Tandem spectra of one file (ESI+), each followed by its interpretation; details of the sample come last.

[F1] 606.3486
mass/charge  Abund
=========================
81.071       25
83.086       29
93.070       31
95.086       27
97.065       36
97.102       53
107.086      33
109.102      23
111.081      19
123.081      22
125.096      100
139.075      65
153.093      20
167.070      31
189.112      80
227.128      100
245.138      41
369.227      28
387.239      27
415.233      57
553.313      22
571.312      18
Ion formula probably C29H52NO12+. RT 4.4 min.
Peaks:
- 571.312 C29H47O11+ (loss of H2O + NH3)
- 415.233 C21H35O8+
- 387.239 C20H35O7+
- 369.227 C20H33O6+
- 245.138 C12H21O5+
- 227.128 C12H19O4+
- 189.112 C9H17O4+
- 167.070 C9H11O3+
- 139.075 C8H11O2+
- 111.081 C7H11O+
- 109.102 C8H13+
- 107.086 C8H11+
- 97.102 C7H13+
- 97.065 C6H9O+
- 95.086 C7H11+
- 93.070 C7H9+
- 83.086 C6H11+
- 81.071 C6H9+

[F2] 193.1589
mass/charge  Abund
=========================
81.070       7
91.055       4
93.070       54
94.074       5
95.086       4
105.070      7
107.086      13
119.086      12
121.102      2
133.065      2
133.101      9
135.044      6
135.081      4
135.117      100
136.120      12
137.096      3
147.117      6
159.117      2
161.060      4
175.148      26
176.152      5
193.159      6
C13H21O+; most likely C13H20O as [M+H]+. No structure assigned. Estimated probability 0.79. RT 4.4 min.
Possible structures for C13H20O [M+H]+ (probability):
- Ionone, CC(=O)C=CC1C(C)=CCCC1(C)C: 0.10
- 1-(3-methyl-6-prop-1-en-2-ylcyclohex-2-en-1-yl)propan-2-one, C=C(C)C1CCC(C)=CC1CC(C)=O: 0.05
- pseudoionone, CC(=O)C=CC=C(C)CCC=C(C)C: 0.04
- none of these: 0.81
Peaks:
- 193.159 C13H21O+ precursor
- 175.148 C13H19+ (loss of H2O)
- 147.117 C11H15+ (loss of C2H6O)
- 135.117 C10H15+ (loss of C3H6O)
- 119.086 C9H11+ (loss of C4H10O)
- 107.086 C8H11+ (loss of C5H10O)
- 105.070 C8H9+ (loss of C5H12O)
- 95.086 C7H11+ (loss of C6H10O)
- 93.070 C7H9+
- 91.055 C7H7+
- 81.070 C6H9+

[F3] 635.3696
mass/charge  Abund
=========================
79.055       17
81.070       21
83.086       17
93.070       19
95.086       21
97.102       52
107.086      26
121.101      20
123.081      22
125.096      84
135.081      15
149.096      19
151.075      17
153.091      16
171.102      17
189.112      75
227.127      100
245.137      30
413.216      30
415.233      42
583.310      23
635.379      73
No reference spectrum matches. Formula: undetermined. Fragments with one fitting formula: 171.102 C9H15O3+, 107.086 C8H11+, 97.102 C7H13+, 95.086 C7H11+, 93.070 C7H9+, 83.086 C6H11+, 81.070 C6H9+, 79.055 C6H7+. RT 4.4 min.

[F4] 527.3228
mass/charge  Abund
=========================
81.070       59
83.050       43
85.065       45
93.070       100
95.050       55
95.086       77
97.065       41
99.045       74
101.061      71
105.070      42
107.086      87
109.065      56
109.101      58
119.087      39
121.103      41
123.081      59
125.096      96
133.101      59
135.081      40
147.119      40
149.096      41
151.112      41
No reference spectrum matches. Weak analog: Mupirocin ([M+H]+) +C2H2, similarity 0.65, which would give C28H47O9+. Formula candidates: C28H47O9+ (90% of fragment height). Fragments with one fitting formula: 151.112 C10H15O+, 109.101 C8H13+, 109.065 C7H9O+, 107.086 C8H11+, 105.070 C8H9+, 99.045 C5H7O2+, 97.065 C6H9O+, 95.086 C7H11+, 95.050 C6H7O+, 93.070 C7H9+, 85.065 C5H9O+, 83.050 C5H7O+, 81.070 C6H9+. RT 4.4 min.

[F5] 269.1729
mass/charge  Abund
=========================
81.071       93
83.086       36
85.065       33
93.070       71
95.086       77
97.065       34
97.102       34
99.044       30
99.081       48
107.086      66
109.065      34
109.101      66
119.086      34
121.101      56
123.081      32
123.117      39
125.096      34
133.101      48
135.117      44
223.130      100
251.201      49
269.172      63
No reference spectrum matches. Formula candidates: C13H26NaO4+ (91% of fragment height). Losses from the precursor: C2H6O to 223.130. Fragments with one fitting formula: 135.117 C10H15+, 99.081 C6H11O+, 97.102 C7H13+, 85.065 C5H9O+. RT 4.5 min.

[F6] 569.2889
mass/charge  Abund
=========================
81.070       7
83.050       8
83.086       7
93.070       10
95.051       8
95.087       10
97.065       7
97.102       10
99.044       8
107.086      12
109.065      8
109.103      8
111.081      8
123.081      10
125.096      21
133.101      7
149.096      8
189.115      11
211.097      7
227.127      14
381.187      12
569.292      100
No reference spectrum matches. Formula: undetermined. Fragments with one fitting formula: 111.081 C7H11O+, 109.065 C7H9O+, 107.086 C8H11+, 99.044 C5H7O2+, 97.102 C7H13+, 97.065 C6H9O+, 93.070 C7H9+, 83.086 C6H11+, 83.050 C5H7O+, 81.070 C6H9+. RT 4.5 min.

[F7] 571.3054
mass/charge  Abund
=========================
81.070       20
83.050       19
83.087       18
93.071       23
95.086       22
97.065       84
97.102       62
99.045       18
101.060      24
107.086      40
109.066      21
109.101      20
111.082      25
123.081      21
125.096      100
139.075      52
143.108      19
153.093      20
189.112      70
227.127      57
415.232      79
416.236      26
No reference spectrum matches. Formula: undetermined. Fragments with one fitting formula: 109.101 C8H13+, 107.086 C8H11+, 101.060 C5H9O2+, 99.045 C5H7O2+, 97.102 C7H13+, 97.065 C6H9O+, 95.086 C7H11+, 81.070 C6H9+. RT 4.4 min.

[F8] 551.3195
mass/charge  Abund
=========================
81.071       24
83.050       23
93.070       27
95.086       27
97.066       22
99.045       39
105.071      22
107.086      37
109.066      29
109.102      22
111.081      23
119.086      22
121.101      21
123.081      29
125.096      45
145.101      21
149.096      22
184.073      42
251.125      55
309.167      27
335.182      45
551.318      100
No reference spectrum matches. Formula candidates: C28H48NaO9+ (86% of fragment height). Fragments with one fitting formula: 145.101 C11H13+, 119.086 C9H11+, 111.081 C7H11O+, 109.102 C8H13+, 107.086 C8H11+, 99.045 C5H7O2+, 95.086 C7H11+, 93.070 C7H9+, 83.050 C5H7O+, 81.071 C6H9+. RT 4.4 min.

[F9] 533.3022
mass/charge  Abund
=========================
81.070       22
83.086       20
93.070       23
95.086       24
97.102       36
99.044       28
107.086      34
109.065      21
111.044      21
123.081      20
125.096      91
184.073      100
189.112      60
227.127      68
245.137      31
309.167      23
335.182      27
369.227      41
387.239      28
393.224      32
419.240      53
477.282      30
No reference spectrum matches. Formula: undetermined. Fragments with one fitting formula: 111.044 C6H7O2+, 109.065 C7H9O+, 107.086 C8H11+, 99.044 C5H7O2+, 97.102 C7H13+, 95.086 C7H11+, 93.070 C7H9+, 83.086 C6H11+, 81.070 C6H9+. RT 4.3 min.

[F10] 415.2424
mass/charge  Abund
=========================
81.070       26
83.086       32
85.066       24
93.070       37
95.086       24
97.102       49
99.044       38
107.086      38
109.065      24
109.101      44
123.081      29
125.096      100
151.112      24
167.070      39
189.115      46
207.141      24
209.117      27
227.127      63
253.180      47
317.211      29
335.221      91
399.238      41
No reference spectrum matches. Formula: undetermined. Fragments with one fitting formula: 151.112 C10H15O+, 109.101 C8H13+, 109.065 C7H9O+, 107.086 C8H11+, 99.044 C5H7O2+, 97.102 C7H13+, 95.086 C7H11+, 93.070 C7H9+, 83.086 C6H11+, 81.070 C6H9+. RT 4.4 min.

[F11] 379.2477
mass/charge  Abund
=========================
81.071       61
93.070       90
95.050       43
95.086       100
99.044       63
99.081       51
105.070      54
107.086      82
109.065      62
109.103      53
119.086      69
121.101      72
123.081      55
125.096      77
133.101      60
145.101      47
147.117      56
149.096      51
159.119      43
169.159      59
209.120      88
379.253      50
C22H35O5+; most likely C22H34O5 as [M+H]+. No structure assigned. Estimated probability 0.82. RT 4.4 min.
Peaks:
- 169.159 C11H21O+
- 147.117 C11H15+
- 145.101 C11H13+
- 119.086 C9H11+
- 109.065 C7H9O+
- 107.086 C8H11+
- 105.070 C8H9+
- 99.081 C6H11O+
- 99.044 C5H7O2+
- 95.086 C7H11+
- 95.050 C6H7O+
- 93.070 C7H9+
- 81.071 C6H9+

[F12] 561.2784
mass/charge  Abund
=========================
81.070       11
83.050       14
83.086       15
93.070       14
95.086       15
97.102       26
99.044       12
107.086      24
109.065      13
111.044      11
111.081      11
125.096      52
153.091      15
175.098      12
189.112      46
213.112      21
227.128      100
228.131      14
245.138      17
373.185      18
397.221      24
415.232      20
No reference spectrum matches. Formula: undetermined. Fragments with one fitting formula: 111.081 C7H11O+, 111.044 C6H7O2+, 109.065 C7H9O+, 107.086 C8H11+, 99.044 C5H7O2+, 97.102 C7H13+, 95.086 C7H11+, 93.070 C7H9+, 83.086 C6H11+, 83.050 C5H7O+, 81.070 C6H9+. RT 4.4 min.

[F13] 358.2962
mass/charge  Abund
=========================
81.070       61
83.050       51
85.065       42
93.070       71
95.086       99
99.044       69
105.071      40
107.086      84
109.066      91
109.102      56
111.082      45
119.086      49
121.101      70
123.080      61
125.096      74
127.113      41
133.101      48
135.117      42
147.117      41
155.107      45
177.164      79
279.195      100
C20H40NO4+; most likely C20H36O4 as [M+NH4]+. No structure assigned. This scan alone may not settle the call. Estimated probability 0.71. RT 4.4 min.
Peaks:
- 177.164 C13H21+
- 155.107 C9H15O2+
- 147.117 C11H15+
- 135.117 C10H15+
- 119.086 C9H11+
- 109.102 C8H13+
- 107.086 C8H11+
- 99.044 C5H7O2+
- 95.086 C7H11+
- 93.070 C7H9+
- 85.065 C5H9O+
- 83.050 C5H7O+
- 81.070 C6H9+

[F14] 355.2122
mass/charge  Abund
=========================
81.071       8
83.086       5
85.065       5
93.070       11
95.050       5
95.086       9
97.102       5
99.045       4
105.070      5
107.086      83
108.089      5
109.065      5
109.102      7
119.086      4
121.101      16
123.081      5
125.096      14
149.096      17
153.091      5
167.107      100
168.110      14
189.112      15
C19H31O6+; most likely C19H30O6 as [M+H]+. No structure assigned. Estimated probability 0.87. RT 4.4 min.
Peaks:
- 189.112 C9H17O4+
- 167.107 C10H15O2+
- 153.091 C9H13O2+
- 119.086 C9H11+
- 109.102 C8H13+
- 109.065 C7H9O+
- 107.086 C8H11+
- 105.070 C8H9+
- 99.045 C5H7O2+
- 97.102 C7H13+
- 95.086 C7H11+
- 95.050 C6H7O+
- 93.070 C7H9+
- 85.065 C5H9O+
- 83.086 C6H11+
- 81.071 C6H9+

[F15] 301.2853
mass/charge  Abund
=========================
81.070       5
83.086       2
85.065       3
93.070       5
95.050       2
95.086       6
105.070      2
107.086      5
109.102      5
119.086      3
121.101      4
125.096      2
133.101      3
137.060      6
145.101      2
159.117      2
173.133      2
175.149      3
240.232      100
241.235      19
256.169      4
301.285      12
[M+H]+ of C17H36N2O2; probably lauramidopropyl dimethylamine oxide, CCCCCCCCCCCC(=O)NCCC[N+](C)(C)[O-] or a near isomer. Estimated probability 0.72. RT 4.4 min.
Possible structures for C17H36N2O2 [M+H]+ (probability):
- lauramidopropyl dimethylamine oxide, CCCCCCCCCCCC(=O)NCCC[N+](C)(C)[O-]: 0.72
- none of these: 0.28
Peaks:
- 301.285 C17H37N2O2+ precursor
- 240.232 C15H30NO+ (loss of C2H7NO)
- 109.102 C8H13+
- 107.086 C8H11+
- 95.086 C7H11+
- 93.070 C7H9+
- 81.070 C6H9+

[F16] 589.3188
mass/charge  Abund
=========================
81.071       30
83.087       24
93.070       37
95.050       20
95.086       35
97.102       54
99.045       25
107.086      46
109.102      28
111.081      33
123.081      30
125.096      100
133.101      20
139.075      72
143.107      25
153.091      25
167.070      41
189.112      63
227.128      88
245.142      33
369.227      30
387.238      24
Ion formula probably C29H49O12+. This ion alone may not settle the call. Estimated probability 0.79. RT 4.4 min.
Peaks:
- 387.238 C20H35O7+
- 369.227 C20H33O6+
- 227.128 C12H19O4+
- 189.112 C9H17O4+
- 167.070 C9H11O3+
- 153.091 C9H13O2+
- 143.107 C8H15O2+
- 139.075 C8H11O2+
- 111.081 C7H11O+
- 109.102 C8H13+
- 107.086 C8H11+
- 99.045 C5H7O2+
- 97.102 C7H13+
- 95.086 C7H11+
- 95.050 C6H7O+
- 93.070 C7H9+
- 81.071 C6H9+

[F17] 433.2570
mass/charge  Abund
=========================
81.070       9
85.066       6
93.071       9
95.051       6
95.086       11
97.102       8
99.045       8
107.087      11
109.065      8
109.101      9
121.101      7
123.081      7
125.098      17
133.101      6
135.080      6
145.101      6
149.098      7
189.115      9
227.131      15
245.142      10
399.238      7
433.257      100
Ion formula probably C23H38NaO6+. This ion alone may not settle the call. RT 4.5 min.

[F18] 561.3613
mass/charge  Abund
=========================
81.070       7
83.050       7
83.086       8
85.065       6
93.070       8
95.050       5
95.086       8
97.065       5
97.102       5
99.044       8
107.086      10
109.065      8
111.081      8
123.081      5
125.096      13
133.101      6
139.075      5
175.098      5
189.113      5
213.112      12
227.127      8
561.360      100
C27H54NaO10+; most likely C27H54O10 as [M+Na]+. No structure assigned. This ion alone may not settle the call. Estimated probability 0.74. RT 4.4 min.
Peaks:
- 561.360 C27H54NaO10+ precursor
- 227.127 C12H19O4+
- 213.112 C11H17O4+
- 175.098 C8H15O4+
- 139.075 C8H11O2+
- 111.081 C7H11O+
- 109.065 C7H9O+
- 107.086 C8H11+
- 99.044 C5H7O2+
- 97.102 C7H13+
- 97.065 C6H9O+
- 95.086 C7H11+
- 95.050 C6H7O+
- 93.070 C7H9+
- 85.065 C5H9O+
- 83.086 C6H11+
- 83.050 C5H7O+
- 81.070 C6H9+

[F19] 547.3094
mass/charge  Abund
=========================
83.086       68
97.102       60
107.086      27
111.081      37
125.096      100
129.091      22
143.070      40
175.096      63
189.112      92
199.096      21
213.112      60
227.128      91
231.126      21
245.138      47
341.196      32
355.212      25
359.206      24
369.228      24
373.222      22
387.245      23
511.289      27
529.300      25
Ion formula probably C27H47O11+. RT 4.5 min.
Peaks:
- 529.300 C27H45O10+ (loss of H2O)
- 511.289 C27H43O9+ (loss of 2 H2O)
- 373.222 C19H33O7+
- 369.228 C20H33O6+
- 359.206 C18H31O7+
- 355.212 C19H31O6+
- 341.196 C18H29O6+
- 245.138 C12H21O5+
- 227.128 C12H19O4+
- 213.112 C11H17O4+
- 199.096 C10H15O4+
- 189.112 C9H17O4+
- 175.096 C8H15O4+
- 143.070 C7H11O3+
- 129.091 C7H13O2+
- 111.081 C7H11O+
- 107.086 C8H11+
- 97.102 C7H13+
- 83.086 C6H11+

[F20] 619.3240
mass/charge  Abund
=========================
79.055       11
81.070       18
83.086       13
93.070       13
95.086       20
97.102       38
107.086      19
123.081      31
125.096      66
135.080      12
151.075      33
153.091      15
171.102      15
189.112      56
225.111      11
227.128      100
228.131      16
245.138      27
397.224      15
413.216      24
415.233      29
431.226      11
Ion formula probably C32H47N2O10+. The call may need more than this one scan. Estimated probability 0.60. RT 4.4 min.
Possible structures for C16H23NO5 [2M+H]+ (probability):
- COC(=O)C1(C(O)C2C=CCCC2)NC(=O)C2CCOC21C: 0.27
- CN1C(=O)C(CCO)C2(C)OC(=O)C12C(O)C1C=CCCC1: 0.03
- none of these: 0.70
Peaks:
- 431.226 C21H35O9+
- 415.233 C21H35O8+
- 413.216 C21H33O8+
- 397.224 C24H31NO4+•
- 245.138 C12H21O5+
- 227.128 C12H19O4+
- 225.111 C12H17O4+
- 189.112 C9H17O4+
- 171.102 C9H15O3+
- 153.091 C9H13O2+
- 151.075 C9H11O2+
- 107.086 C8H11+
- 97.102 C7H13+
- 95.086 C7H11+
- 93.070 C7H9+
- 83.086 C6H11+
- 81.070 C6H9+
- 79.055 C6H7+

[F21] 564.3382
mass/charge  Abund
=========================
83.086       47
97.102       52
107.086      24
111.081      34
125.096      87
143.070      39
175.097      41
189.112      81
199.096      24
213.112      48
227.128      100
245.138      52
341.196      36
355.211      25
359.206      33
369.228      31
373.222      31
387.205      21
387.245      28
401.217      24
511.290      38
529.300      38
Ion formula probably C27H50NO11+. RT 4.5 min.
Peaks:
- 529.300 C27H45O10+ (loss of H2O + NH3)
- 511.290 C27H43O9+ (loss of 2 H2O + NH3)
- 401.217 C20H33O8+
- 373.222 C19H33O7+
- 369.228 C20H33O6+
- 359.206 C18H31O7+
- 355.211 C19H31O6+
- 341.196 C18H29O6+
- 245.138 C12H21O5+
- 227.128 C12H19O4+
- 213.112 C11H17O4+
- 199.096 C10H15O4+
- 189.112 C9H17O4+
- 175.097 C8H15O4+
- 143.070 C7H11O3+
- 111.081 C7H11O+
- 107.086 C8H11+
- 97.102 C7H13+
- 83.086 C6H11+

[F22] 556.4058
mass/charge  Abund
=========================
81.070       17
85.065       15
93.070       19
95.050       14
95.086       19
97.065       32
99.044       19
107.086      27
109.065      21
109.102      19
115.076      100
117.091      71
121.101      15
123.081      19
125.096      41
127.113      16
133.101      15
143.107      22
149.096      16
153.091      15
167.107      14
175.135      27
Ion formula C27H58NO10+; adduct and structure open. This scan alone may not settle the call. Estimated probability 0.97. RT 4.4 min.
Peaks:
- 175.135 C12H17N+•
- 167.107 C10H15O2+
- 153.091 C9H13O2+
- 143.107 C8H15O2+
- 117.091 C6H13O2+
- 115.076 C6H11O2+
- 109.102 C8H13+
- 109.065 C7H9O+
- 107.086 C8H11+
- 99.044 C5H7O2+
- 97.065 C6H9O+
- 95.086 C7H11+
- 95.050 C6H7O+
- 93.070 C7H9+
- 85.065 C5H9O+
- 81.070 C6H9+

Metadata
Listed for the study as a whole: Homo sapiens, environmental samples
MS platform: Orbitrap (Q-Exactive)
Study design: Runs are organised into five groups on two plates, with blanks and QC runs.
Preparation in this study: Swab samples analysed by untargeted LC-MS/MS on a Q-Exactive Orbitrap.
Sample metadata: material: swab
